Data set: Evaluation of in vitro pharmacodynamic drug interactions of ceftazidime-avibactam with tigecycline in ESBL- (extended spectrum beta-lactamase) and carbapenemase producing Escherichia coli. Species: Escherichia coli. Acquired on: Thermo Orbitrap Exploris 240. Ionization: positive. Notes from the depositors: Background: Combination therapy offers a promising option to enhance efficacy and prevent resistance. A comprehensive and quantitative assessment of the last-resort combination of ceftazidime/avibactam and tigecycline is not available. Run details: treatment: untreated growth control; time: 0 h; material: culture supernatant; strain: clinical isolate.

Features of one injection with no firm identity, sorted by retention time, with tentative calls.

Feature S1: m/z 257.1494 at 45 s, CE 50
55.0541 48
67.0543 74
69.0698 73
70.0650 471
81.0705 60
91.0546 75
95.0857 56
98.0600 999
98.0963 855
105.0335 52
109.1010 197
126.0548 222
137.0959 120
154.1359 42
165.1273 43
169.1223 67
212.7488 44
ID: Likely formula C12H20N2O4 ([M+H]+, ion C12H21N2O4+). Likely class: Carboxylic acids and derivatives. Confidence 0.86. The spectrum may be mixed.
Annotated peaks: 169.1223 C10H17O2+; 165.1273 C11H17O+; 137.0959 C9H13O+; 126.0548 C6H8NO2+; 109.1010 C8H13+; 105.0335 C7H5O+; 98.0963 C6H12N+; 98.0600 C5H8NO+; 95.0857 C7H11+; 91.0546 C7H7+; 81.0705 C6H9+; 70.0650 C4H8N+; 69.0698 C5H9+; 67.0543 C5H7+; 55.0541 C4H7+

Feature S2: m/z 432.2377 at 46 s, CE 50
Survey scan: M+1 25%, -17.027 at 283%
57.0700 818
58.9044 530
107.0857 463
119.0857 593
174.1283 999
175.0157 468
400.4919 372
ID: Ion formula probably C24H34NO6+. This scan alone may not settle the call. Confidence 0.72.
Annotated peaks: 174.1283 C12H16N+; 119.0857 C9H11+; 107.0857 C8H11+; 57.0700 C4H9+

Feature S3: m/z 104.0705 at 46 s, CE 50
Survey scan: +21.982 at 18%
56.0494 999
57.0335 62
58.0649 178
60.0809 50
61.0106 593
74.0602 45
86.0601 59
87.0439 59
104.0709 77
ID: Likely formula C4H9NO2 ([M+H]+, ion C4H10NO2+). Confidence 0.86.
Annotated peaks: 104.0709 C4H10NO2+ precursor; 87.0439 C4H7O2+; 86.0601 C4H8NO+; 74.0602 C3H8NO+; 60.0809 C3H10N+; 58.0649 C3H8N+; 57.0335 C3H5O+; 56.0494 C3H6N+
Structure candidates for C4H9NO2 [M+H]+, most likely first: (3-aminooxetan-3-yl)methanol, NC1(CO)COC1 0.11; something else 0.89

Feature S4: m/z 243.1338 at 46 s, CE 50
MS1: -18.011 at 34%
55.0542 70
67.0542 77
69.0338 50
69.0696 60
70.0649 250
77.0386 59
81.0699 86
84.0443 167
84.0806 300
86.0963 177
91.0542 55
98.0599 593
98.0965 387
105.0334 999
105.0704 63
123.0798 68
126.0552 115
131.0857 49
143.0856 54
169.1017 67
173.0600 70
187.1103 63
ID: Ion formula probably C11H19N2O4+. Confidence 0.65.
Annotated peaks: 131.0857 C10H11+; 126.0552 C6H8NO2+; 123.0798 C8H11O+; 105.0704 C8H9+; 105.0334 C7H5O+; 98.0965 C6H12N+; 98.0599 C5H8NO+; 91.0542 C7H7+; 86.0963 C5H12N+; 84.0806 C5H10N+; 84.0443 C4H6NO+; 81.0699 C6H9+; 77.0386 C6H5+; 70.0649 C4H8N+; 69.0696 C5H9+; 69.0338 C4H5O+; 67.0542 C5H7+; 55.0542 C4H7+

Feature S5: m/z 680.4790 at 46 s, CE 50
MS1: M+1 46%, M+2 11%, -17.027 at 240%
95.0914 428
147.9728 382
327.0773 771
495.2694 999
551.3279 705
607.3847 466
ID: Ion formula probably C42H67NO4P+.

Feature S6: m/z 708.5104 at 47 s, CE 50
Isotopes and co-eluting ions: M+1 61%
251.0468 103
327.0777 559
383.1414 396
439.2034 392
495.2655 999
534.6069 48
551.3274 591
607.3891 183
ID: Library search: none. Candidate ion formulas, none certain: C44H71NO4P+ (92% of fragment height).

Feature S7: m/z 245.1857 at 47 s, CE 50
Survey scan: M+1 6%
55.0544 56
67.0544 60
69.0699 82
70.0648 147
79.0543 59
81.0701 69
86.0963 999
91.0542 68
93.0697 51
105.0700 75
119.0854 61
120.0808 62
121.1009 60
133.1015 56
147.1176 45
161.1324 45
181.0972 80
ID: [M+H]+ of C12H24N2O3; probably H-Leu-Ile-OH, CCC(C)C(NC(=O)C(N)CC(C)C)C(=O)O or a near isomer. Likely class: Carboxylic acids and derivatives. Confidence 0.71.
Annotated peaks: 147.1176 C11H15+; 133.1015 C10H13+; 121.1009 C9H13+; 120.0808 C8H10N+; 119.0854 C9H11+; 105.0700 C8H9+; 93.0697 C7H9+; 91.0542 C7H7+; 86.0963 C5H12N+; 81.0701 C6H9+; 79.0543 C6H7+; 70.0648 C4H8N+; 69.0699 C5H9+; 67.0544 C5H7+; 55.0544 C4H7+
Structure candidates for C12H24N2O3 [M+H]+, most likely first: H-Leu-Ile-OH, CCC(C)C(NC(=O)C(N)CC(C)C)C(=O)O 0.10; Leucylleucine, CC(C)CC(N)C(=O)NC(CC(C)C)C(=O)O 0.05; H-Ile-Leu-OH, CCC(C)C(N)C(=O)NC(CC(C)C)C(=O)O 0.05; Isoleucylisoleucine, CCC(C)C(N)C(=O)NC(C(=O)O)C(C)CC 0.04; something else 0.76

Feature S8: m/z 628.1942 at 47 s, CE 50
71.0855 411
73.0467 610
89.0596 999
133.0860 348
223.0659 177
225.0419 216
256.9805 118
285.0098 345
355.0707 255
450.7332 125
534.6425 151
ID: Likely siloxane background ion. Confidence 0.95. The spectrum may be mixed.

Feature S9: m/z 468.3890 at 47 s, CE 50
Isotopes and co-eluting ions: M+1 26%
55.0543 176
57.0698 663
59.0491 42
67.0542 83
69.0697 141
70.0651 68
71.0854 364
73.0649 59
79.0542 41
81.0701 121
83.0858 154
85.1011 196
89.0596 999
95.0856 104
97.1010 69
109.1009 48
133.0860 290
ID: [M+NH4]+ of C24H50O7; a weak lead is Hexaethylene glycol monododecyl ether, CCCCCCCCCCCCOCCOCCOCCOCCOCCOCCO or something close to it. Likely class: Organooxygen compounds. Confidence 0.53.
Annotated peaks: 109.1009 C8H13+; 97.1010 C7H13+; 95.0856 C7H11+; 85.1011 C6H13+; 83.0858 C6H11+; 81.0701 C6H9+; 79.0542 C6H7+; 73.0649 C4H9O+; 71.0854 C5H11+; 69.0697 C5H9+; 67.0542 C5H7+; 59.0491 C3H7O+; 57.0698 C4H9+; 55.0543 C4H7+
Structure candidates for C24H50O7 [M+NH4]+, most likely first: Hexaethylene glycol monododecyl ether, CCCCCCCCCCCCOCCOCCOCCOCCOCCOCCO 0.53; something else 0.47

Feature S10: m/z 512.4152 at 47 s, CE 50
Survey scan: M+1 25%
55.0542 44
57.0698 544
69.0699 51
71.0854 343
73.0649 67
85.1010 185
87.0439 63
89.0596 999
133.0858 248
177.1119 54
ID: [M+NH4]+ of C26H54O8; a weak lead is Dodecylheptaglycol, CCCCCCCCCCCCOCCOCCOCCOCCOCCOCCOCCO or something close to it. Likely class: Organooxygen compounds. Confidence 0.53.
Annotated peaks: 177.1119 C8H17O4+; 133.0858 C6H13O3+; 89.0596 C4H9O2+; 87.0439 C4H7O2+; 85.1010 C6H13+; 73.0649 C4H9O+; 71.0854 C5H11+; 69.0699 C5H9+; 57.0698 C4H9+; 55.0542 C4H7+
Structure candidates for C26H54O8 [M+NH4]+, most likely first: Dodecylheptaglycol, CCCCCCCCCCCCOCCOCCOCCOCCOCCOCCOCCO 0.53; something else 0.47

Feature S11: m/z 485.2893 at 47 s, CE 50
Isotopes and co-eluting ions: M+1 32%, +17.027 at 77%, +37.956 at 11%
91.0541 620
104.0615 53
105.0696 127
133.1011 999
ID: Likely CCCc1ccc(C2OC(C(O)CO)C3OC(c4ccc(CCC)cc4)OC(CCC)C3O2)cc1 (C29H40O6, [M+H]+). Likely class: Benzene and substituted derivatives. Confidence 0.87.
Annotated peaks: 133.1011 C10H13+; 105.0696 C8H9+; 91.0541 C7H7+ benzyl/tropylium
Structure candidates for C29H40O6 [M+H]+, most likely first: CCCc1ccc(C2OC(C(O)CO)C3OC(c4ccc(CCC)cc4)OC(CCC)C3O2)cc1 0.87; something else 0.13

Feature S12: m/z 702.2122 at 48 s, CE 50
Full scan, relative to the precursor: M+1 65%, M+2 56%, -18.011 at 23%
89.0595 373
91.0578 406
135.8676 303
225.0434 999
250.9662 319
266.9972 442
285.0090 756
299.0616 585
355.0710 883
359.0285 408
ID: Likely siloxane background ion. Confidence 0.95.

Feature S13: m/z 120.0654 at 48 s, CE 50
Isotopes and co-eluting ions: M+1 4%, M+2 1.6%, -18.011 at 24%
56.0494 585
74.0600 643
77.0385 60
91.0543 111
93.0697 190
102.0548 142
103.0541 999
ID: The ion is C4H10NO3+. Likely class: Carboxylic acids and derivatives. Confidence 1.00.
Annotated peaks: 102.0548 C4H8NO2+; 74.0600 C3H8NO+; 56.0494 C3H6N+

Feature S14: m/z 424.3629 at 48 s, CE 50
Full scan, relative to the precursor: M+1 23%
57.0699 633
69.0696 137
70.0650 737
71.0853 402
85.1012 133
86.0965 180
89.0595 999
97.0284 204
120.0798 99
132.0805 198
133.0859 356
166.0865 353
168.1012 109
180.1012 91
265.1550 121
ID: The ion is C22H50NO6+. Likely class: Organooxygen compounds. This scan alone may not settle the call. Confidence 0.96.
Annotated peaks: 168.1012 C9H14NO2+; 97.0284 C5H5O2+; 85.1012 C6H13+; 71.0853 C5H11+; 69.0696 C5H9+; 57.0699 C4H9+

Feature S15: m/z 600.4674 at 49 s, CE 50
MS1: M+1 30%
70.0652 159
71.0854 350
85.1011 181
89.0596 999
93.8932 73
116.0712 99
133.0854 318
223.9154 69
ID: [M+NH4]+ of C30H62O10; probably Polidocanol, CCCCCCCCCCCCOCCOCCOCCOCCOCCOCCOCCOCCOCCO or a near isomer. Likely class: Organooxygen compounds. Confidence 0.74.
Annotated peaks: 133.0854 C6H13O3+; 89.0596 C4H9O2+; 85.1011 C6H13+; 71.0854 C5H11+
Structure candidates for C30H62O10 [M+NH4]+, most likely first: Polidocanol, CCCCCCCCCCCCOCCOCCOCCOCCOCCOCCOCCOCCOCCO 0.74; something else 0.26

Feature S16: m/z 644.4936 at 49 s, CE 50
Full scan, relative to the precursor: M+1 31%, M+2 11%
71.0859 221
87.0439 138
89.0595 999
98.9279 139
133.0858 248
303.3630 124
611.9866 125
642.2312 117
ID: [M+NH4]+ of C32H66O11; a weak lead is CCCCCCCCCCCCOCCOCCOCCOCCOCCOCCOCCOCCOCCOCCO or something close to it. Likely class: Organooxygen compounds. Confidence 0.60.
Annotated peaks: 133.0858 C6H13O3+; 89.0595 C4H9O2+; 87.0439 C4H7O2+; 71.0859 C5H11+
Structure candidates for C32H66O11 [M+NH4]+, most likely first: CCCCCCCCCCCCOCCOCCOCCOCCOCCOCCOCCOCCOCCOCCO 0.60; something else 0.40

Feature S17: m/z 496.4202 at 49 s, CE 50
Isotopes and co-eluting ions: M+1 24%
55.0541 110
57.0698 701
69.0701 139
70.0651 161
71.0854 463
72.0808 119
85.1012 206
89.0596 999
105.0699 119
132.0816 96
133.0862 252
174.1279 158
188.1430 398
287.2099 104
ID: Ion formula probably C26H58NO7+. Confidence 0.79.
Annotated peaks: 188.1430 C13H18N+; 174.1279 C12H16N+; 105.0699 C8H9+; 85.1012 C6H13+; 71.0854 C5H11+; 69.0701 C5H9+; 57.0698 C4H9+; 55.0541 C4H7+

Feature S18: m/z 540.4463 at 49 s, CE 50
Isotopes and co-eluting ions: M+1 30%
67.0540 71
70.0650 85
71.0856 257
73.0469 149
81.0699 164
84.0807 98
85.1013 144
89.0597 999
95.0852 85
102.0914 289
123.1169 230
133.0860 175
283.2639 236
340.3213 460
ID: Ion formula probably C28H62NO8+. Confidence 0.58.
Annotated peaks: 283.2639 C18H35O2+; 123.1169 C9H15+; 95.0852 C7H11+; 85.1013 C6H13+; 81.0699 C6H9+; 71.0856 C5H11+; 67.0540 C5H7+

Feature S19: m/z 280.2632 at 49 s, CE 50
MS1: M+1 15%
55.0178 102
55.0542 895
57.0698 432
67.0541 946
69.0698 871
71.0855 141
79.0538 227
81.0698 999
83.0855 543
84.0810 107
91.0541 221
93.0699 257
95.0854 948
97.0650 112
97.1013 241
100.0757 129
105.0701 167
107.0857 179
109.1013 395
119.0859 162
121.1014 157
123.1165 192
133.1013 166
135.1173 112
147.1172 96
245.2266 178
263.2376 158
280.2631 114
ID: A weak lead: FA 18:2 amide, C18H33NO, [M+H]+. Confidence 0.66.
Annotated peaks: 280.2631 C18H34NO+ precursor; 263.2376 C18H31O+; 245.2266 C18H29+; 147.1172 C11H15+; 135.1173 C10H15+; 133.1013 C10H13+; 123.1165 C9H15+; 121.1014 C9H13+; 119.0859 C9H11+; 109.1013 C8H13+; 107.0857 C8H11+; 105.0701 C8H9+; 100.0757 C5H10NO+; 97.1013 C7H13+; 97.0650 C6H9O+; 95.0854 C7H11+; 93.0699 C7H9+; 91.0541 C7H7+; 84.0810 C5H10N+; 83.0855 C6H11+; 81.0698 C6H9+; 79.0538 C6H7+; 71.0855 C5H11+; 69.0698 C5H9+; 67.0541 C5H7+; 57.0698 C4H9+; 55.0542 C4H7+; 55.0178 C3H3O+
